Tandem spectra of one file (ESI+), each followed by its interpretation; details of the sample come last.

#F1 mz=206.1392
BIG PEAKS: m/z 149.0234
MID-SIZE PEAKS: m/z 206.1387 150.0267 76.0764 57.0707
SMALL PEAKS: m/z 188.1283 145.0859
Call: The ion is C9H20NO4+. Much of the strong signal is not assigned to this ion. Retention time: 2.4 min.

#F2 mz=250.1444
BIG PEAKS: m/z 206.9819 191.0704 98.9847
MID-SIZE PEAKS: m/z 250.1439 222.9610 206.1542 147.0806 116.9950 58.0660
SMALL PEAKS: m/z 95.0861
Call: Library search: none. No confident formula. Mass differences fit C3H9N to 191.0704. Fragments with one fitting formula: 58.0660 C3H8N+. Retention time: 2.4 min.

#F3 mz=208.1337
BIG PEAKS: m/z 208.1334 [C12H18NO2+ (precursor)] 149.0598 [C9H9O2+]
MID-SIZE PEAKS: m/z 184.9695 184.9094 181.0110 150.0634 147.0652 95.0861 [C7H11+] 73.0292 [C3H5O2+] 58.0659 [C3H8N+]
Call: Ion formula probably C12H18NO2+. Retention time: 2.3 min.

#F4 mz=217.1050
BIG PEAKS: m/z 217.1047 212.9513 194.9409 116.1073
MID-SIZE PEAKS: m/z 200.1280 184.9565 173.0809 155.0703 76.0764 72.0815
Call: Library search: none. No confident formula. Fragments with one fitting formula: 76.0764 C3H10NO+, 72.0815 C4H10N+. Retention time: 2.3 min.

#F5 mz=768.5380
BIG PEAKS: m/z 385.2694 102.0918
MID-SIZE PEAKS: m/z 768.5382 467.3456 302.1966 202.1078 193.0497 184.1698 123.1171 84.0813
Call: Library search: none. No confident formula. Fragments with one fitting formula: 123.1171 C9H15+, 102.0918 C5H12NO+, 84.0813 C5H10N+. Retention time: 2.6 min.

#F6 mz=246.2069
BIG PEAKS: m/z 246.2065 [C13H28NO3+ (precursor)] 224.9277 146.1177 [C7H16NO2+] 106.0867 [C4H12NO2+]
MID-SIZE PEAKS: m/z 223.9200 223.8937 222.9319 221.9309 135.1172 [C10H15+] 121.1015 [C9H13+]
Call: Ion C13H28NO3+, likely [M+H]+ of C13H27NO3; structure open. Retention time: 2.2 min.
Candidates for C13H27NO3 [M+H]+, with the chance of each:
  33% CC(C)(O)CON1C(C)(C)CC(O)CC1(C)C
  5% CC1(C)CC(O)CC(C)(C)N1CCOCCO (in silico)
  62% something else

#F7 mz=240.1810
BIG PEAKS: m/z 233.9223 215.9118 203.9118 109.1015 [C8H13+] 95.0860 [C7H11+] 89.0603 [C4H9O2+] 83.0861 [C6H11+] 81.0705 [C6H9+] 69.0706 [C5H9+] 57.0707 [C4H9+]
Call: Ion formula probably C10H26NO5+. This scan alone may not settle the call. Retention time: 2.3 min.

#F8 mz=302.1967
BIG PEAKS: m/z 302.1961 [C15H28NO5+ (precursor)] 226.8937 224.8984 202.1076 [C9H16NO4+] 102.0918 [C5H12NO+]
MID-SIZE PEAKS: m/z 208.8832 162.0759 [C6H12NO4+] 123.1171 [C9H15+] 110.0716 70.0658 [C4H8N+]
Call: The ion is C15H28NO5+. This scan alone may not settle the call. Retention time: 2.4 min.

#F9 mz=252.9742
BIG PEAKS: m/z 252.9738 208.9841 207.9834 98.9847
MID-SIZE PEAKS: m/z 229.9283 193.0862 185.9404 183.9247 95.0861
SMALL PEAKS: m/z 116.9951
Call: Reads as inorganic or metal-containing ion. Retention time: 2.1 min.

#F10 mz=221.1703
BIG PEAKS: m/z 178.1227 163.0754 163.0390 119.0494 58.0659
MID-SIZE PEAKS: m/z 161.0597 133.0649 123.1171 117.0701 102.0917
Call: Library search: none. No confident formula. Fragments with one fitting formula: 102.0917 C5H12NO+, 58.0659 C3H8N+. Retention time: 2.5 min.

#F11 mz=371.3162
BIG PEAKS: m/z 285.0096 147.0653 [C6H11O4+] 129.0549 [C6H9O3+] 101.0602 [C5H9O2+] 91.0579
MID-SIZE PEAKS: m/z 303.0204 268.9773 111.0444 [C6H7O2+] 71.0863 [C5H11+] 57.0707 [C4H9+]
Call: The ion is C22H43O4+. Retention time: 2.1 min.

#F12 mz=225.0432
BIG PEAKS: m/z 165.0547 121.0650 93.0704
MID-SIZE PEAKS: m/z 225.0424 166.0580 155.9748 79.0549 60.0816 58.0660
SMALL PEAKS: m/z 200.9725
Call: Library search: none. No confident formula. Fragments with one fitting formula: 93.0704 C7H9+, 79.0549 C6H7+. Retention time: 1.9 min.

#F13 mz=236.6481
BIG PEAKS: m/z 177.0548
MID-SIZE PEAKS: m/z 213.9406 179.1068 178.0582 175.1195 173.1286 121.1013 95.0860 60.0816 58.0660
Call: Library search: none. No confident formula. Retention time: 2.4 min.

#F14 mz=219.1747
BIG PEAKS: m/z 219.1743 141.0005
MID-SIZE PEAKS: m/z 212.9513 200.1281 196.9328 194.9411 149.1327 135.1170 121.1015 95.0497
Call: Ion formula probably C15H23O+. Retention time: 2.0 min.

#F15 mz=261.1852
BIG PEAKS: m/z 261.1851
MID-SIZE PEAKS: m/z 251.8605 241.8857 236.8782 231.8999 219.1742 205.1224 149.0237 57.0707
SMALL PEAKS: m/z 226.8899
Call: Ion formula probably C17H25O2+. This spectrum alone may not be enough to confirm it. Retention time: 2.0 min.

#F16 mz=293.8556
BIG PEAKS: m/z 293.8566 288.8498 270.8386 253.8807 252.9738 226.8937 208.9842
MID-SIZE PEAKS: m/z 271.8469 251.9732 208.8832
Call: Reads as inorganic or metal-containing ion. Retention time: 2.1 min.

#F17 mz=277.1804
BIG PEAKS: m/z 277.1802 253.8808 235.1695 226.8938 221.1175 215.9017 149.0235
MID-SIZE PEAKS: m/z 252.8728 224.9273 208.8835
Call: Ion formula probably C17H25O3+. Retention time: 2.0 min.

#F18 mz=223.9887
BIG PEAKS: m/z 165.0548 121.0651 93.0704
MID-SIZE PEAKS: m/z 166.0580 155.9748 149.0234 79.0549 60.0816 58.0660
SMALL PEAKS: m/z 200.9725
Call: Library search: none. No confident formula. Retention time: 2.0 min.

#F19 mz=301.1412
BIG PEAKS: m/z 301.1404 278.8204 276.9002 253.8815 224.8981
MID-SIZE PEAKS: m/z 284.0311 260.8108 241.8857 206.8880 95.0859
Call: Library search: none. No confident formula. Fragments with one fitting formula: 95.0859 C7H11+. Retention time: 2.0 min.

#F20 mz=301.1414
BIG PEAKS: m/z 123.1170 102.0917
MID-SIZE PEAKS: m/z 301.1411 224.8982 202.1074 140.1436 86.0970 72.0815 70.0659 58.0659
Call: Ion formula probably C16H22NaO4+. Another ion of the same compound would help confirm this. Much of the strong signal is not assigned to this ion. Retention time: 2.5 min.

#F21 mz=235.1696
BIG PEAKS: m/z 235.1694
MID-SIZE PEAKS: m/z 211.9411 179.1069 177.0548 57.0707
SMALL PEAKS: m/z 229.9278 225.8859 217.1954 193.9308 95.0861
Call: Ion C15H23O2+, likely [M+H]+ of C15H22O2; structure open. Retention time: 2.1 min.

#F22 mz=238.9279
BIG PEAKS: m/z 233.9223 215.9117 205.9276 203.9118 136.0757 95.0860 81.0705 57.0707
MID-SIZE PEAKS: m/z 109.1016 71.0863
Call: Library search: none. No confident formula. Retention time: 1.9 min.

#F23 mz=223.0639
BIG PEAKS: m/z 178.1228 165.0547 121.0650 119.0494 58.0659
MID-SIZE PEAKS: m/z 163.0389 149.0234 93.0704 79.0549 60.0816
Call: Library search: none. No confident formula. Fragments with one fitting formula: 93.0704 C7H9+, 79.0549 C6H7+, 58.0659 C3H8N+. Retention time: 2.0 min.

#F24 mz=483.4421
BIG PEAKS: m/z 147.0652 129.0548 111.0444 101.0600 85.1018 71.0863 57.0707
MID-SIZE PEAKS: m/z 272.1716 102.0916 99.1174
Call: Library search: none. No confident formula. Fragments with one fitting formula: 111.0444 C6H7O2+, 101.0600 C5H9O2+, 99.1174 C7H15+, 85.1018 C6H13+, 71.0863 C5H11+, 57.0707 C4H9+. Retention time: 2.4 min.

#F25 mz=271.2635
BIG PEAKS: m/z 271.2638 [C17H35O2+ (precursor)] 252.9740 243.8824 241.8856 208.9841 103.0758 [C5H11O2+] 95.0862 [C7H11+] 83.0862 [C6H11+] 71.0862 [C5H11+] 57.0708 [C4H9+]
Call: Ion C17H35O2+, likely [M+H]+ of C17H34O2; structure open. Retention time: 2.0 min.

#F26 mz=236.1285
BIG PEAKS: m/z 236.1280 [C13H18NO3+ (precursor)] 211.9407 192.1383 [C12H18NO+] 179.1067 [C11H15O2+] 177.0547 [C10H9O3+] 133.0648 [C9H9O+] 57.0707 [C4H9+]
MID-SIZE PEAKS: m/z 95.0860 [C7H11+] 81.0705 [C6H9+] 58.0659 [C3H8N+]
Call: Ion formula probably C13H18NO3+. This spectrum alone may not be enough to confirm it. Retention time: 2.3 min.

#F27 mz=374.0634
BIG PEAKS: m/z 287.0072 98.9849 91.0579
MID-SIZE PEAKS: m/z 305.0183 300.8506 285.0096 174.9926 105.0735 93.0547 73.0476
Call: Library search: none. No confident formula. Fragments with one fitting formula: 93.0547 C3H9O3+. Retention time: 2.1 min.

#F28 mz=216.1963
BIG PEAKS: m/z 216.1959 [C12H26NO2+ (precursor)] 116.1073 [C6H14NO+]
MID-SIZE PEAKS: m/z 212.9515 204.9689 203.9119 194.9409 192.9794 155.0704 76.0764 [C3H10NO+] 72.0816 [C4H10N+]
Call: Ion C12H26NO2+, likely [M+H]+ of C12H25NO2; structure open. Retention time: 2.3 min.
Candidates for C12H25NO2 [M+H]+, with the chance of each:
  7% 1-(3-hydroxypropyl)-2,2,6,6-tetramethylpiperidin-4-ol, CC1(C)CC(O)CC(C)(C)N1CCCO (in silico)
  7% 1-(2-hydroxypropyl)-2,2,6,6-tetramethylpiperidin-4-ol, CC(O)CN1C(C)(C)CC(O)CC1(C)C
  86% something else

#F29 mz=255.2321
BIG PEAKS: m/z 149.1328 135.1169 [C10H15+] 109.1014 [C8H13+] 98.9847 97.1017 [C7H13+] 95.0860 [C7H11+] 83.0862 [C6H11+] 81.0705 [C6H9+] 69.0707 [C5H9+] 57.0707 [C4H9+]
Call: The ion is C16H31O2+. Retention time: 2.0 min.

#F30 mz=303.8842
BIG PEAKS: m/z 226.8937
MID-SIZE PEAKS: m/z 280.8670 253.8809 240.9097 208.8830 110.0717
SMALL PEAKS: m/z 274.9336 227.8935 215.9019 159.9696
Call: Reads as inorganic or metal-containing ion. Retention time: 2.1 min.

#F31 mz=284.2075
BIG PEAKS: m/z 239.1489 [C10H23O6+] 133.0860 [C6H13O3+] 89.0603 [C4H9O2+]
MID-SIZE PEAKS: m/z 195.1229 [C8H19O5+] 177.1123 151.0965 [C6H15O4+] 107.0706 [C4H11O3+]
SMALL PEAKS: m/z 134.0894 90.0635
Call: [M+NH4]+ of C12H26O6; best candidate, uncertain: 3,6,9,12,15-Pentaoxaheptadecan-1-ol, CCOCCOCCOCCOCCOCCO. Retention time: 2.5 min.
Candidates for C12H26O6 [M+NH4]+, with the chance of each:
  54% 3,6,9,12,15-Pentaoxaheptadecan-1-ol, CCOCCOCCOCCOCCOCCO
  46% something else

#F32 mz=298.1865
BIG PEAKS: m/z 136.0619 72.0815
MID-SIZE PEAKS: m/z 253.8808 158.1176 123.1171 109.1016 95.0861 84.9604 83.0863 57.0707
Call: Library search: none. No confident formula. Fragments with one fitting formula: 95.0861 C7H11+, 83.0863 C6H11+, 72.0815 C4H10N+, 57.0707 C4H9+. Retention time: 2.6 min.

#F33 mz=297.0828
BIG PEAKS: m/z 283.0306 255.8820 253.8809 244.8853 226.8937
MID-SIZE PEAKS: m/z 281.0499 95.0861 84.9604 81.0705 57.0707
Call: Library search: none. No confident formula. Fragments with one fitting formula: 95.0861 C7H11+, 81.0705 C6H9+, 57.0707 C4H9+. Retention time: 2.0 min.

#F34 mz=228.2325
BIG PEAKS: m/z 228.2324 [C14H30NO+ (precursor)]
MID-SIZE PEAKS: m/z 223.8934 205.9275 204.9687 109.1017 [C8H13+] 97.1018 [C7H13+] 95.0861 [C7H11+] 83.0862 [C6H11+] 81.0705 [C6H9+] 69.0707 [C5H9+]
Call: The ion is C14H30NO+. Retention time: 2.1 min.

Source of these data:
Instrument: Q Exactive Plus
Run type: pooled QC
Title: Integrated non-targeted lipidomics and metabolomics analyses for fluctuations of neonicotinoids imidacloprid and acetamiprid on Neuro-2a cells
